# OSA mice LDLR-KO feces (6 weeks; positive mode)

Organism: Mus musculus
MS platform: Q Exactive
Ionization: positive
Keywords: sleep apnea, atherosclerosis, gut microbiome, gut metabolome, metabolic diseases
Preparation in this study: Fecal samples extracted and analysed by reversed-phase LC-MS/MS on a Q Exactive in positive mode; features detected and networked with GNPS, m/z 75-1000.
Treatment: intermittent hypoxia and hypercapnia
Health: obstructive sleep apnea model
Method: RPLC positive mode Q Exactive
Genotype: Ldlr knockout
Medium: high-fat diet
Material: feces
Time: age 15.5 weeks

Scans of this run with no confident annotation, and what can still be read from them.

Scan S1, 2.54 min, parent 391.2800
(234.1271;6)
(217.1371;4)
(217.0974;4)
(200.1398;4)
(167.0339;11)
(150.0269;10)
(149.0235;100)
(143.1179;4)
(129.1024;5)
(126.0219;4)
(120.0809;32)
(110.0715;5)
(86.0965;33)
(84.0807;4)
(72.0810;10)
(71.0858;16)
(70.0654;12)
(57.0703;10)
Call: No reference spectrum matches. Formula: undetermined. Fragments with one fitting formula: 120.0809 C8H10N+, 86.0965 C5H12N+, 72.0810 C4H10N+, 71.0858 C5H11+, 70.0654 C4H8N+, 57.0703 C4H9+.

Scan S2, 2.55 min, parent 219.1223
(174.1207;15)
(173.1174;100) = C9H17O3+ loss of CH2O2
(155.1068;37) = C9H15O2+ loss of CH2O2 + H2O
(147.1170;7)
(147.0458;6)
(137.0965;8) = C9H13O+ loss of CH6O4
(120.0812;9)
(119.0856;12) = C9H11+ loss of CH8O5
(110.1049;7)
(109.1013;76) = C8H13+ loss of C2H6O5
(105.0711;5) = C8H9+ loss of C2H10O5
(95.0856;7) = C7H11+ loss of C3H8O5
(91.0550;7) = C7H7+ loss of C3H12O5
(86.0965;7)
(83.0863;6) = C6H11+ loss of C4H8O5
(81.0707;6) = C6H9+ loss of C4H10O5
(72.0816;6)
(67.0545;31) = C5H7+ loss of C5H12O5
Call: [M+H]+ of C10H18O5; best candidate, uncertain: 2-Hydroxydecanedioic acid, O=C(O)CCCCCCCC(O)C(=O)O. Estimated probability 0.56.
Candidates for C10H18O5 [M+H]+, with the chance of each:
0.56 2-Hydroxydecanedioic acid, O=C(O)CCCCCCCC(O)C(=O)O
0.44 something else

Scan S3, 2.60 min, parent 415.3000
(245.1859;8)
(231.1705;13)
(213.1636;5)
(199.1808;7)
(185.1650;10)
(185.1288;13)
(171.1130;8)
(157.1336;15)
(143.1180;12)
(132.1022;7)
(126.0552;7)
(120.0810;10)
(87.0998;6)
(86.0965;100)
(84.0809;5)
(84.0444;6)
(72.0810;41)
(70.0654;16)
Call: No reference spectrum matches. Formula: undetermined. Fragments with one fitting formula: 120.0810 C8H10N+, 86.0965 C5H12N+, 84.0444 C4H6NO+, 72.0810 C4H10N+, 70.0654 C4H8N+.

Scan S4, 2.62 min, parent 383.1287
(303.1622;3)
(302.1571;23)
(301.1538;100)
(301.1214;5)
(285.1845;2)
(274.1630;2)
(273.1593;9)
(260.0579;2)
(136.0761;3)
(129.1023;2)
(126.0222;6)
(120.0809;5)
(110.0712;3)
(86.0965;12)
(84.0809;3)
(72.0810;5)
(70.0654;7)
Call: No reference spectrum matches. Formula: undetermined. Fragments with one fitting formula: 120.0809 C8H10N+, 86.0965 C5H12N+, 70.0654 C4H8N+.

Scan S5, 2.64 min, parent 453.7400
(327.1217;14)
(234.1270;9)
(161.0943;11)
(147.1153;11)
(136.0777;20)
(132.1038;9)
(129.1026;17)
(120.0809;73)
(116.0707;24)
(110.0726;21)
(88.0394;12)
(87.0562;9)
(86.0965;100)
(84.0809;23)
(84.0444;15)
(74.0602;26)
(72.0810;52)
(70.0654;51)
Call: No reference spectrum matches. Formula: undetermined. Fragments with one fitting formula: 120.0809 C8H10N+, 116.0707 C5H10NO2+, 88.0394 C3H6NO2+, 87.0562 C3H7N2O+, 86.0965 C5H12N+, 84.0809 C5H10N+, 84.0444 C4H6NO+, 74.0602 C3H8NO+, 72.0810 C4H10N+, 70.0654 C4H8N+.

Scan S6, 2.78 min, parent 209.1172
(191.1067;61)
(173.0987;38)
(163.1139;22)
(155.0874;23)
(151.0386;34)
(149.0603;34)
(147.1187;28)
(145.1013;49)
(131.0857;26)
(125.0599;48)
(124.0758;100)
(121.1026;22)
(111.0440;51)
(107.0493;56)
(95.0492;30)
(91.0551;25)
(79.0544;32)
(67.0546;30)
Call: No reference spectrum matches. Formula: undetermined. Mass differences fit H2O to 191.1067, CH2O2 + H2O to 145.1013. Fragments with one fitting formula: 145.1013 C11H13+, 131.0857 C10H11+, 91.0551 C7H7+, 79.0544 C6H7+, 67.0546 C5H7+.

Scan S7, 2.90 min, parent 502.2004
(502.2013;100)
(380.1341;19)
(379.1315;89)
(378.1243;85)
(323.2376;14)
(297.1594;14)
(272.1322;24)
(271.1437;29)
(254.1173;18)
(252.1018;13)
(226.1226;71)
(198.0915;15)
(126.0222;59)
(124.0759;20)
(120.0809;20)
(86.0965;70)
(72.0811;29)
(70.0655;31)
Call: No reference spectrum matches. Formula: undetermined. Fragments with one fitting formula: 120.0809 C8H10N+, 86.0965 C5H12N+, 72.0811 C4H10N+, 70.0655 C4H8N+.

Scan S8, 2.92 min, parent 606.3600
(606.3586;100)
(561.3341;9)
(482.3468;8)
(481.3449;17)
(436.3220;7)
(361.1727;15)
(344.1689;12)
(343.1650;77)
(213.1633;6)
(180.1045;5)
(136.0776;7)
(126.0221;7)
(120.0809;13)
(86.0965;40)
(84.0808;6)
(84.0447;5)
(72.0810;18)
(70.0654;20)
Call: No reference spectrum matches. Formula: undetermined. Fragments with one fitting formula: 120.0809 C8H10N+, 86.0965 C5H12N+, 84.0808 C5H10N+, 84.0447 C4H6NO+, 72.0810 C4H10N+, 70.0654 C4H8N+.

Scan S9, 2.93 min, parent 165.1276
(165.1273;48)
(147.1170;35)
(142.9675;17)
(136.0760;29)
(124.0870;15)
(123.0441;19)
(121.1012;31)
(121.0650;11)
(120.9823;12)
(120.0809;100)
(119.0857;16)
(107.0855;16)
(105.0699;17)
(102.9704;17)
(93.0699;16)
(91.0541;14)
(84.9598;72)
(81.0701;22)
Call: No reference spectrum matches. Formula: undetermined. Mass differences fit H2O to 147.1170, C2H6O to 119.0857. Fragments with one fitting formula: 147.1170 C11H15+, 121.1012 C9H13+, 120.0809 C8H10N+, 119.0857 C9H11+, 107.0855 C8H11+, 105.0699 C8H9+, 93.0699 C7H9+, 91.0541 C7H7+, 81.0701 C6H9+.

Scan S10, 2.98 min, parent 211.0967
(150.0631;13)
(149.0598;100) = C9H9O2+ loss of C2H6O2
(147.1169;3)
(126.0914;4)
(106.0369;6)
(105.0336;62) = C7H5O+ benzoyl
(95.0492;2)
(83.0857;3)
(81.0700;3)
Call: [M+H]+ of C11H14O4, probably 2-(2-Hydroxyethoxy)ethyl benzoate, O=C(OCCOCCO)c1ccccc1. Class: Benzene and substituted derivatives. Estimated probability 0.75.
Candidates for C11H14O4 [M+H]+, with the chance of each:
0.75 2-(2-Hydroxyethoxy)ethyl benzoate, O=C(OCCOCCO)c1ccccc1
0.25 something else

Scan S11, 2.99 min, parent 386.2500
(333.2053;5) = C20H29O4+ loss of 2 H2O + NH3
(316.1913;9) = C19H26NO3+ loss of CH10O3
(315.1946;7) = C20H27O3+ loss of H9NO3
(276.1668;3)
(275.1636;14) = C17H23O3+ loss of C3H13NO3
(269.1895;5) = C19H25O+ loss of CH11NO5
(261.1481;9)
(243.1370;3)
(234.0792;13)
(229.1585;6)
(166.0944;13)
(165.0910;100) = C10H13O2+
(147.0805;10) = C10H11O+
(126.0221;9)
(109.1012;3)
(107.0492;4) = C7H7O+
(86.0965;5)
(70.0654;4)
Call: Ion formula probably C20H36NO6+. Estimated probability 0.68.

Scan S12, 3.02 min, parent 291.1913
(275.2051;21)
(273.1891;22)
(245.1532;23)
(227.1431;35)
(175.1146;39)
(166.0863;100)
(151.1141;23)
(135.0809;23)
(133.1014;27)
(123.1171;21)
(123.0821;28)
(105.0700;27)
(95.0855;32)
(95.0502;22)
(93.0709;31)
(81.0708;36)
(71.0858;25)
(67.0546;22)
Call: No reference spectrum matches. Formula: undetermined. Fragments with one fitting formula: 133.1014 C10H13+, 123.1171 C9H15+, 95.0855 C7H11+, 93.0709 C7H9+, 81.0708 C6H9+, 71.0858 C5H11+, 67.0546 C5H7+.

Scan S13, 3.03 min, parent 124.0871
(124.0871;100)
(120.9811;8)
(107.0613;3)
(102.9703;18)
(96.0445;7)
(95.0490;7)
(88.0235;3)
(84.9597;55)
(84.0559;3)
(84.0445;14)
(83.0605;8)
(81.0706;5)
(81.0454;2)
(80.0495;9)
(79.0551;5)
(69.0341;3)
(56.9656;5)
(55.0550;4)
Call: Ion formula probably C6H10N3+. This spectrum alone may not be enough to confirm it.

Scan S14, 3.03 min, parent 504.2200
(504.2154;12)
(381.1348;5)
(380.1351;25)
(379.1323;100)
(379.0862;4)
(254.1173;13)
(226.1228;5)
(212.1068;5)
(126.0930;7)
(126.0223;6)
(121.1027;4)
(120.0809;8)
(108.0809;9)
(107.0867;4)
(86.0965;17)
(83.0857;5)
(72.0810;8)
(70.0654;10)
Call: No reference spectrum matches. Formula: undetermined. Fragments with one fitting formula: 120.0809 C8H10N+, 108.0809 C7H10N+, 86.0965 C5H12N+, 83.0857 C6H11+, 72.0810 C4H10N+, 70.0654 C4H8N+.

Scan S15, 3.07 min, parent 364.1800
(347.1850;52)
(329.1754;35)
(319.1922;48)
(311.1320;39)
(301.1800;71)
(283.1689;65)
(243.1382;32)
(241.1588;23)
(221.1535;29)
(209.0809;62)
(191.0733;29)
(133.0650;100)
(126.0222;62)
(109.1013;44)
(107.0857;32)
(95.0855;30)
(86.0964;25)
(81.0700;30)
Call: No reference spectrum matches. Formula: undetermined. Fragments with one fitting formula: 109.1013 C8H13+, 107.0857 C8H11+, 95.0855 C7H11+, 86.0964 C5H12N+, 81.0700 C6H9+.

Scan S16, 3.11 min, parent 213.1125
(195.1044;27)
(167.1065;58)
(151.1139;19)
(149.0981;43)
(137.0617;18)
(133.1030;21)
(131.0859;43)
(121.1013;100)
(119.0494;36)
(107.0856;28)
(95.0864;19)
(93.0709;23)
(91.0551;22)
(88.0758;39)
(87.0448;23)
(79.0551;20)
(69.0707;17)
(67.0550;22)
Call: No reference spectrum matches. Formula: undetermined. Mass differences fit CH2O2 to 167.1065, C6H10O4 to 67.0550. Fragments with one fitting formula: 121.1013 C9H13+, 107.0856 C8H11+, 95.0864 C7H11+, 93.0709 C7H9+, 91.0551 C7H7+, 88.0758 C4H10NO+, 87.0448 C4H7O2+, 79.0551 C6H7+, 69.0707 C5H9+, 67.0550 C5H7+.

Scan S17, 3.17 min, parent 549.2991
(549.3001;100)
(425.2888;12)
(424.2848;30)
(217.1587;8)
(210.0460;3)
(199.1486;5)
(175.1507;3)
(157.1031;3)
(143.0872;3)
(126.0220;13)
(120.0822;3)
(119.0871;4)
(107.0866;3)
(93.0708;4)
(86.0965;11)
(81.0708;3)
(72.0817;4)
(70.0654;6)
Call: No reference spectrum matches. Formula: undetermined. Fragments with one fitting formula: 107.0866 C8H11+, 93.0708 C7H9+, 86.0965 C5H12N+, 81.0708 C6H9+, 72.0817 C4H10N+, 70.0654 C4H8N+.

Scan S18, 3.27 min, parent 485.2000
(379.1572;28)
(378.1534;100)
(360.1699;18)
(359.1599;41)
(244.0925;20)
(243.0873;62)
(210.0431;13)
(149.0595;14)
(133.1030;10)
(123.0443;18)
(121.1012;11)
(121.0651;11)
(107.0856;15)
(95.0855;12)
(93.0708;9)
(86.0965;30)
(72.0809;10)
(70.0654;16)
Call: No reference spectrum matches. Formula: undetermined. Fragments with one fitting formula: 121.1012 C9H13+, 107.0856 C8H11+, 95.0855 C7H11+, 93.0708 C7H9+, 86.0965 C5H12N+, 72.0809 C4H10N+, 70.0654 C4H8N+.

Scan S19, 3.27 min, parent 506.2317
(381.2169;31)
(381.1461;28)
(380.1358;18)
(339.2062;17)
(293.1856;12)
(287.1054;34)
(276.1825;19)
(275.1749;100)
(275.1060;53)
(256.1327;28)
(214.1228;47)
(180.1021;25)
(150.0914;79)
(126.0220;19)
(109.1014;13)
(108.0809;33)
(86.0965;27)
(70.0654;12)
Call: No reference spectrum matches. Formula: undetermined. Fragments with one fitting formula: 109.1014 C8H13+, 108.0809 C7H10N+, 86.0965 C5H12N+, 70.0654 C4H8N+.

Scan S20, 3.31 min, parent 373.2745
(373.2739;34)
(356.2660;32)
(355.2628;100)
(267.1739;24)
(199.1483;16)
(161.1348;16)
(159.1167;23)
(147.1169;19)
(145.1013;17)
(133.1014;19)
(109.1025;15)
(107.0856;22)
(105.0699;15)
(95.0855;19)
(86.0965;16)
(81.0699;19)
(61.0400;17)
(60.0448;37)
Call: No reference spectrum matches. Formula: undetermined. Mass differences fit H2O to 355.2628. Fragments with one fitting formula: 159.1167 C12H15+, 147.1169 C11H15+, 145.1013 C11H13+, 133.1014 C10H13+, 107.0856 C8H11+, 105.0699 C8H9+, 95.0855 C7H11+, 86.0965 C5H12N+, 81.0699 C6H9+, 60.0448 C2H6NO+.

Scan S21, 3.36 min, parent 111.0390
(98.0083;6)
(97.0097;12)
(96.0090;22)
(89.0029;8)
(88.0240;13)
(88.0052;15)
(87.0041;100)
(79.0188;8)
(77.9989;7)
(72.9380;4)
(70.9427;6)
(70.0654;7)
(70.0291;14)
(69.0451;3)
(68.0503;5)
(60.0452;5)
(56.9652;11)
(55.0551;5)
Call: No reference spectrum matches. Formula: undetermined.

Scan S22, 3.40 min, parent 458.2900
(458.2907;100) = C27H40NO5+ precursor
(440.2814;4) = C27H38NO4+ loss of H2O
(311.2049;4)
(197.1329;4) = C15H17+
(183.1174;4) = C14H15+
(180.1023;4) = C10H14NO2+
(159.1174;4) = C12H15+
(145.1016;4) = C11H13+
(142.0863;4) = C7H12NO2+
(133.1016;4) = C10H13+
(126.0222;8)
(103.0390;4) = C4H7O3+
(96.0808;5) = C6H10N+
(95.0858;5) = C7H11+
(86.0966;11) = C5H12N+
(81.0700;4) = C6H9+
(72.0810;5) = C4H10N+
(70.0654;5) = C4H8N+
Call: Ion formula probably C27H40NO5+. This scan alone may not settle the call. Estimated probability 0.87.

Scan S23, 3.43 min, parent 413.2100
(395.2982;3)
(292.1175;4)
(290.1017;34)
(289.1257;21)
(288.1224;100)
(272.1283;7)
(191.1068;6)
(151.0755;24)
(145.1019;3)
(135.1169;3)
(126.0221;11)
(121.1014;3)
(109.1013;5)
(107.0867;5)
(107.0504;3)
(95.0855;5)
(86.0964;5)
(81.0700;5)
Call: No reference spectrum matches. Formula: undetermined. Fragments with one fitting formula: 107.0867 C8H11+, 86.0964 C5H12N+, 81.0700 C6H9+.

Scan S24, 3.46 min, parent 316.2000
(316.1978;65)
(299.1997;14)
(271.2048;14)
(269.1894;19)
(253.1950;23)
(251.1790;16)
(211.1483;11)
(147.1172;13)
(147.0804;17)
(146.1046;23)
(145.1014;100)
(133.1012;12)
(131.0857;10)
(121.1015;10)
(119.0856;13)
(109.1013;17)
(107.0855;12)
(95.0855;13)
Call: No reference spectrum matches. Formula candidates: C18H26N3O2+ 0.25. Fragments with one fitting formula: 147.1172 C11H15+, 145.1014 C11H13+, 133.1012 C10H13+, 131.0857 C10H11+, 121.1015 C9H13+, 119.0856 C9H11+, 109.1013 C8H13+, 107.0855 C8H11+, 95.0855 C7H11+.

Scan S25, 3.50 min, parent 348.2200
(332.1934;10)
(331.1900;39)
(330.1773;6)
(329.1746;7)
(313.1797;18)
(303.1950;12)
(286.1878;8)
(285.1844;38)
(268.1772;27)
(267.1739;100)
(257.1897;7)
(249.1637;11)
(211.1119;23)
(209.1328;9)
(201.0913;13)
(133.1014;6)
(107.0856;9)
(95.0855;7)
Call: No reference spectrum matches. Formula: undetermined. Fragments with one fitting formula: 133.1014 C10H13+, 107.0856 C8H11+, 95.0855 C7H11+.
